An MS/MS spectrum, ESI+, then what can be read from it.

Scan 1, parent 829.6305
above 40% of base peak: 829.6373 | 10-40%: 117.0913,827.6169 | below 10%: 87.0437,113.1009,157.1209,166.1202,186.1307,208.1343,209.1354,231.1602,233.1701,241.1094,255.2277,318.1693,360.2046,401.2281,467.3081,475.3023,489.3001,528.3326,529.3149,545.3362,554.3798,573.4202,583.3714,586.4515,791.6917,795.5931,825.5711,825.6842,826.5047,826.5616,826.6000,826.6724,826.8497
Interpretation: By mass alone: 117.0913 C6H13O2+, 87.0437 C4H7O2+. It comes off at 9.8 min.

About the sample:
Organism: Homo sapiens
MS platform: maXis
Material: feces
Dataset: Danone fermentation study
